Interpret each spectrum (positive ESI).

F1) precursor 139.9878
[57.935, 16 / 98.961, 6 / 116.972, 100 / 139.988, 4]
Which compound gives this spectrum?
Likely inorganic or metal-containing ion. Estimated probability 0.80. Retention time: 12.8 min.

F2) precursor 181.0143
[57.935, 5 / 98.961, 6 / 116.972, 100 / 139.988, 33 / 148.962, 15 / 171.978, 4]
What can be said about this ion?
Likely inorganic or metal-containing ion. Estimated probability 0.80. Retention time: 13.0 min.

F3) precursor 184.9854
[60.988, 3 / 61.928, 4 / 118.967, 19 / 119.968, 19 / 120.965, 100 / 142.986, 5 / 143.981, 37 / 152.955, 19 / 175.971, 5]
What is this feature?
Likely inorganic or metal-containing ion. Estimated probability 0.80. Retention time: 13.2 min.

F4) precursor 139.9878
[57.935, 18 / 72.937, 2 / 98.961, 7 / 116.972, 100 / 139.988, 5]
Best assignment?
Likely inorganic or metal-containing ion. Estimated probability 0.80. Retention time: 13.3 min.

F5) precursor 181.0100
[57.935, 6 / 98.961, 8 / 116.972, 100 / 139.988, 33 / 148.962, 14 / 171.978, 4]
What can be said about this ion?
Likely inorganic or metal-containing ion. Estimated probability 0.80. Retention time: 13.5 min.

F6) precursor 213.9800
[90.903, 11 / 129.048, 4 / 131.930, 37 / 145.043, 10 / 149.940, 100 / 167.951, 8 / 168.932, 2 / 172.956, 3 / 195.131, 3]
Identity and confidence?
Likely inorganic or metal-containing ion. Estimated probability 0.80. Retention time: 13.7 min.

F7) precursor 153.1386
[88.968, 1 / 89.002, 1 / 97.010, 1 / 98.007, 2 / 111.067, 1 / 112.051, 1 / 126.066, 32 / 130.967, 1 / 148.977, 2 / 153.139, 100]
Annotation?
Tentative composition C9H17N2+. This ion alone may not settle the call. Retention time: 13.7 min.

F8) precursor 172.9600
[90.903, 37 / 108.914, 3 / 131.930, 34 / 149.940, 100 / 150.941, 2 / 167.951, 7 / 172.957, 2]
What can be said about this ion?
Likely inorganic or metal-containing ion. Estimated probability 0.80. Retention time: 13.8 min.

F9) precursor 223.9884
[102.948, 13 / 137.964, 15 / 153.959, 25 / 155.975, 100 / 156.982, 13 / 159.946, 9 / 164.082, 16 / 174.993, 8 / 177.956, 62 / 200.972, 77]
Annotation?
Likely inorganic or metal-containing ion. Estimated probability 0.80. Retention time: 13.8 min.

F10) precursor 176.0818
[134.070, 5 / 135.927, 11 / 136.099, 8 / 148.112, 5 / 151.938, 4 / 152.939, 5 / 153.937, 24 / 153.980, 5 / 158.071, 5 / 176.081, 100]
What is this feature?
Tentative composition C9H10N3O+. Retention time: 13.8 min.

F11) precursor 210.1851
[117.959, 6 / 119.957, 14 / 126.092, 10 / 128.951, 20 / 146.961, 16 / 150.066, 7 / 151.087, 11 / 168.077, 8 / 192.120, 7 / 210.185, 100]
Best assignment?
Unknown. Retention time: 13.8 min.

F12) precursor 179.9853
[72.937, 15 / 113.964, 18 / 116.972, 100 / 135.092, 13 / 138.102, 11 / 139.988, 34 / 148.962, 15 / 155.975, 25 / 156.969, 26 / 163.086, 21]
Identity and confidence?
Probably not a sample metabolite as such: iron adduct ion, FeC5H6N3O+. Estimated probability 0.97. Retention time: 13.8 min.

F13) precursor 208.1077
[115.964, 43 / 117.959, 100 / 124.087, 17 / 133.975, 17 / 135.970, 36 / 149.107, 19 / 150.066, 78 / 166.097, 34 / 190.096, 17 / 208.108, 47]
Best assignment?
Composition C10H14N3O2+; not identified further. This ion alone may not settle the call. Retention time: 13.8 min.

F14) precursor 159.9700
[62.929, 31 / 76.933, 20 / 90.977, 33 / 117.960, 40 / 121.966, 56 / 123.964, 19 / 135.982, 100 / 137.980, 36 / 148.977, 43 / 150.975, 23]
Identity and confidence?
Likely inorganic or metal-containing ion. Estimated probability 0.80. Retention time: 13.8 min.

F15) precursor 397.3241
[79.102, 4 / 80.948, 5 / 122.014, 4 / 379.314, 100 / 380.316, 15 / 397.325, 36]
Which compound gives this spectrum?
Precursor loses H2O to 379.314. Candidate ion formulas, none certain: C23H45N2OS+ (50% of fragment height). Retention time: 13.8 min.

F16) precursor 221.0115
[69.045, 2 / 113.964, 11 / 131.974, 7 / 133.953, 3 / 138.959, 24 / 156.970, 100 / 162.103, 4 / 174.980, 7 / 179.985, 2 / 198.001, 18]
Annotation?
Likely inorganic or metal-containing ion. Estimated probability 0.80. Retention time: 13.8 min.

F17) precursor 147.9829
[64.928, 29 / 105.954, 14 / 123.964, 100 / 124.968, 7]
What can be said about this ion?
Likely inorganic or metal-containing ion. Estimated probability 0.80. Retention time: 13.8 min.

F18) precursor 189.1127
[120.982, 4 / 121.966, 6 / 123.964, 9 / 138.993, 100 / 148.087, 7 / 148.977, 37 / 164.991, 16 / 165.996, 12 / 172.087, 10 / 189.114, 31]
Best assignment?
Composition C10H13N4+; not identified further. This scan alone may not settle the call. Some main peaks are unassigned, so the spectrum may be mixed. Retention time: 13.8 min.

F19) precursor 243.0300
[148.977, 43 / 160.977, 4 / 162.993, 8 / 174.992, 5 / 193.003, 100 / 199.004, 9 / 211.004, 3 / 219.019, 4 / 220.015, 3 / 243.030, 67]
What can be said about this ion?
Likely metal adduct ion. Estimated probability 0.58. Retention time: 13.8 min.

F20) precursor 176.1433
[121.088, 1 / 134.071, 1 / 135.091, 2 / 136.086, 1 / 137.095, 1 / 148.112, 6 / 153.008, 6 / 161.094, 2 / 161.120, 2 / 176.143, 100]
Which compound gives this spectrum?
Tentative composition C12H18N+. Retention time: 13.8 min.

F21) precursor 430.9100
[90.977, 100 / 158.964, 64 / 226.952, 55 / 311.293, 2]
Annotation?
Likely inorganic or metal-containing ion. Estimated probability 0.80. Retention time: 13.9 min.

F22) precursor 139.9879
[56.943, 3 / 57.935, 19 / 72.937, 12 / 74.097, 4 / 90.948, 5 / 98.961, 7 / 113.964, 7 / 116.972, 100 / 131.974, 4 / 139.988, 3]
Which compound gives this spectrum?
Likely inorganic or metal-containing ion. Estimated probability 0.80. Retention time: 13.9 min.

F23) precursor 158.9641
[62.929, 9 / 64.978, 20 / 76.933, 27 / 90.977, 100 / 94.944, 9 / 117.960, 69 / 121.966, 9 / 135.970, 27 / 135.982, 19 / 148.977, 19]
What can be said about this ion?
Likely inorganic or metal-containing ion. Estimated probability 0.80. Retention time: 13.9 min.

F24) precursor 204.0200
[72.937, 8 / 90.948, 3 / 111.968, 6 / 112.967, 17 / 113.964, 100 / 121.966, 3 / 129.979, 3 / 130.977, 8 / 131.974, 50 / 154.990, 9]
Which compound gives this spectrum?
Likely inorganic or metal-containing ion. Estimated probability 0.80. Retention time: 13.9 min.

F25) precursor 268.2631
[55.055, 12 = C4H7+ / 57.070, 17 = C4H9+ / 60.045, 23 = C2H6NO+ / 69.070, 38 = C5H9+ (C12H25NO lost) / 71.086, 13 = C5H11+ (C12H23NO lost) / 83.086, 41 = C6H11+ (C11H23NO lost) / 97.101, 26 = C7H13+ (C10H21NO lost) / 111.117, 18 = C8H15+ (C9H19NO lost) / 226.253, 54 = C15H32N+ (C2H2O lost) / 268.263, 100 = precursor]
Best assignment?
Tentative composition C17H34NO+. Estimated probability 0.88. Retention time: 13.9 min.

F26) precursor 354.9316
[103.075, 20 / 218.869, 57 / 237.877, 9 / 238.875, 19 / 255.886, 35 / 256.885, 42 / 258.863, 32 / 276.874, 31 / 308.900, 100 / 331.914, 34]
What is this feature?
Likely inorganic or metal-containing ion. Estimated probability 0.80. Retention time: 13.9 min.

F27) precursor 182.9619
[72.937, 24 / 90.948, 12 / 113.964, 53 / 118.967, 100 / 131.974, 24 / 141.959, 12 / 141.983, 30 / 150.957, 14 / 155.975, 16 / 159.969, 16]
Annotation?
Likely inorganic or metal-containing ion. Estimated probability 0.80. Retention time: 13.9 min.

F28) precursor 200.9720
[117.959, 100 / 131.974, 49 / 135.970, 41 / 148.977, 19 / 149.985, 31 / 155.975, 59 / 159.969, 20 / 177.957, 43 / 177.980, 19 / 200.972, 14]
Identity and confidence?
Likely inorganic or metal-containing ion. Estimated probability 0.80. Retention time: 13.9 min.

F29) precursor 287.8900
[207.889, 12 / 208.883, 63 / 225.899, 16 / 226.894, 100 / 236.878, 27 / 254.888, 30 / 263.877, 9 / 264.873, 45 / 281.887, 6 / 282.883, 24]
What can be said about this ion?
Likely inorganic or metal-containing ion. Estimated probability 0.80. Retention time: 13.9 min.

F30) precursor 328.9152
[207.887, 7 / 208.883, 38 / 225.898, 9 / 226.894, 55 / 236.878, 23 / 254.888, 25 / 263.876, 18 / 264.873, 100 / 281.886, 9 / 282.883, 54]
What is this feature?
Likely inorganic or metal-containing ion. Estimated probability 0.80. Retention time: 13.9 min.

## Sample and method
Acquired on: Q Exactive
This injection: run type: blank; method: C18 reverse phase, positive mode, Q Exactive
Title: ONR Primary - Rat - plasma
